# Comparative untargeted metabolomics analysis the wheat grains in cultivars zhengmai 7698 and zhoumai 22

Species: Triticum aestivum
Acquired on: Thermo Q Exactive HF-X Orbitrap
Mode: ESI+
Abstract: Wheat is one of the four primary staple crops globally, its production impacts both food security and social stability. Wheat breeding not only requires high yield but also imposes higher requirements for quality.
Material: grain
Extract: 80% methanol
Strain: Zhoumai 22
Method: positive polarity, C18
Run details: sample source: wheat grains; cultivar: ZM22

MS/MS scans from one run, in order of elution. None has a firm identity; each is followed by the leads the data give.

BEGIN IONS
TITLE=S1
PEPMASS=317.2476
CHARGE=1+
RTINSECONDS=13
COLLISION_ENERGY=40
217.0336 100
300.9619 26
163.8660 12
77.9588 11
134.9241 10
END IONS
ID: Ion formula probably C21H33O2+. Some main peaks are unassigned, so the spectrum may be mixed.

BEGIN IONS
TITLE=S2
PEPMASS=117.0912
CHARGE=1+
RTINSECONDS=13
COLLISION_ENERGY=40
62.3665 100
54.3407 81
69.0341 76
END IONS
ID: Ion formula probably C6H13O2+. A better scan would help confirm this. Some main peaks are unassigned, so the spectrum may be mixed.

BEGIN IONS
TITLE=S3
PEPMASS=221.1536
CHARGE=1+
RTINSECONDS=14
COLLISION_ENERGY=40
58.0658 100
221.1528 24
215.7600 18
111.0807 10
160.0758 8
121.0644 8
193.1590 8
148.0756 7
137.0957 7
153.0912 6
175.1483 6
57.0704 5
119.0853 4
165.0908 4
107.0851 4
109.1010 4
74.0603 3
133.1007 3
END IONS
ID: Ion formula probably C14H21O2+. The spectrum may be mixed.

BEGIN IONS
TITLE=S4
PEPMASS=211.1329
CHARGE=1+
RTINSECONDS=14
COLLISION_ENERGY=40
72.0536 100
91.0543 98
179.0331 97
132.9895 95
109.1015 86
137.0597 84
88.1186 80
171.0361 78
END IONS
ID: Likely formula C12H18O3 ([M+H]+, ion C12H19O3+). Some main peaks are unassigned, so the spectrum may be mixed. The spectrum may be mixed.

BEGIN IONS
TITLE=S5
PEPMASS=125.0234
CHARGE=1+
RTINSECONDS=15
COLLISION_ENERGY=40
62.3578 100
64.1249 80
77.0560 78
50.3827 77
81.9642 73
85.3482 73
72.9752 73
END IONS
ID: Ion formula probably C6H5O3+. May be an in-source fragment. Some main peaks are unassigned, so the spectrum may be mixed.

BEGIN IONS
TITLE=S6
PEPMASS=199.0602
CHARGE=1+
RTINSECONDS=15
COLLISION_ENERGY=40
140.0465 100 C7H8O3+•
74.0970 69
100.0758 29
155.0702 24 C8H11O3+ loss of CO2
95.0494 22 C6H7O+
123.0440 16 C7H7O2+ loss of C2H4O3
199.0601 15 C9H11O5+ precursor
125.0229 10 C6H5O3+ loss of C3H6O2
139.0388 8 C7H7O3+ loss of C2H4O2
181.0493 8 C9H9O4+ loss of H2O
83.0855 7 C6H11+
72.0447 6
67.0545 5 C5H7+
186.0444 4
55.0549 4 C4H7+
69.0704 3
END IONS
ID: [M+H]+ of C9H10O5, probably Syringic acid, COc1cc(C(=O)O)cc(OC)c1O. Likely class: Benzene and substituted derivatives. The spectrum may be mixed.
Candidates for C9H10O5 [M+H]+, with the chance of each: Syringic acid, COc1cc(C(=O)O)cc(OC)c1O, p=76% | 3-Hydroxy-4,5-dimethoxybenzoic acid, COc1cc(C(=O)O)cc(O)c1OC, p=5% | not listed, p=19%

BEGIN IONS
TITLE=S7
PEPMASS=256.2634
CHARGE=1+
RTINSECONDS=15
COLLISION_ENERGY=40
256.2636 100 C16H34NO+ precursor
215.8720 27
57.0706 9 C4H9+
102.0912 8 C5H12NO+
88.0760 7 C4H10NO+
74.0605 6 C3H8NO+
71.0863 4 C5H11+
227.0359 4
69.0706 3 C5H9+
246.0926 3
55.0548 3 C4H7+
109.0473 3
END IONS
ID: Composition C16H34NO+; not identified further. A better scan would help confirm this.
Candidates, with the chance of each: Palmitamide, CCCCCCCCCCCCCCCC(N)=O as [M+H]+, p=48% | Lauryldiethanolamine, CCCCCCCCCCCCN(CCO)CCO as [M+H-H2O]+, p=4% | not listed, p=48%

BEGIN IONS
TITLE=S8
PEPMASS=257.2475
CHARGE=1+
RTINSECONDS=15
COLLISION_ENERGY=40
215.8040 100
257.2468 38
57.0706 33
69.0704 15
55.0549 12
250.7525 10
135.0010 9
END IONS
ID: Likely formula C16H32O2 ([M+H]+, ion C16H33O2+).
